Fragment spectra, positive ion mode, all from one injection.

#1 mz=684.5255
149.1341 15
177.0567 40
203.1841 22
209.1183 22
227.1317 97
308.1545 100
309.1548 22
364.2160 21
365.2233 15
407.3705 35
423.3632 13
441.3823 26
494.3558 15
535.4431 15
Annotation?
No confident match or formula. Eluted at 15.8 min.

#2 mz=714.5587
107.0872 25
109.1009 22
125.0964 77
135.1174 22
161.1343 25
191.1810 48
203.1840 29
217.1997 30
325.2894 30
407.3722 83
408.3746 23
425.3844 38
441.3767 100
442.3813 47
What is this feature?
Low-mass fragments fit 107.0872 C8H11+. Eluted at 15.8 min.

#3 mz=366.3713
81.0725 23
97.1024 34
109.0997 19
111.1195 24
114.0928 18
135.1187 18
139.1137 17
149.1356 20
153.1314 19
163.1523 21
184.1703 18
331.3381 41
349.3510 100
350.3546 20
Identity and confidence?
Low-mass fragments fit 114.0928 C6H12NO+, 97.1024 C7H13+. Eluted at 15.9 min.

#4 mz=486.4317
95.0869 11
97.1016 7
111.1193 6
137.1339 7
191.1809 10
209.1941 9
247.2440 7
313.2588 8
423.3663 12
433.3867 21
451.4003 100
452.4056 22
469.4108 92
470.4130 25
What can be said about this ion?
Ion formula C32H56NO2+; adduct and structure open. Eluted at 15.9 min.

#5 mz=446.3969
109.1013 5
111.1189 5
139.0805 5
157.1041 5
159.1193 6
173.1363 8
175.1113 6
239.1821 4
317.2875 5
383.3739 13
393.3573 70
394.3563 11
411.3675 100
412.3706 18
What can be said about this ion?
Ion formula C29H52NO2+; adduct and structure open. Eluted at 15.9 min.

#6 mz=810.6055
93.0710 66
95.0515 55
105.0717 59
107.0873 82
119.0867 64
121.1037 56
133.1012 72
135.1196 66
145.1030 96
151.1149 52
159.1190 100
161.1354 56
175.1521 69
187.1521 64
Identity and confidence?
Low-mass fragments fit 93.0710 C7H9+. Eluted at 15.9 min.

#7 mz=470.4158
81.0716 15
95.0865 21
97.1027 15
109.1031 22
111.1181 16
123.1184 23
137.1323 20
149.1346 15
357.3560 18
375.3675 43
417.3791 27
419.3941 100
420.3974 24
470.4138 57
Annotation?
Ion formula probably C28H56NO4+. The call may need more than this one scan. Eluted at 15.9 min.

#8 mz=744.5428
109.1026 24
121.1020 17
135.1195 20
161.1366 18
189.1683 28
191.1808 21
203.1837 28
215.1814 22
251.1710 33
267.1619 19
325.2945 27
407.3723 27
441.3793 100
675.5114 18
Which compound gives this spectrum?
Low-mass fragments fit 109.1026 C8H13+. Eluted at 15.9 min.

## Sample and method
Source given for the study: eudicotyledons
Mass spectrometer: Maxis II q-TOF
Study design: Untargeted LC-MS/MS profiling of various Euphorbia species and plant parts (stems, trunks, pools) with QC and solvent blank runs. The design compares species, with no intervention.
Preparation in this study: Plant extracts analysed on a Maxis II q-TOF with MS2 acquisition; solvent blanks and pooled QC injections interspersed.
Dataset: Various plant parts
MassIVE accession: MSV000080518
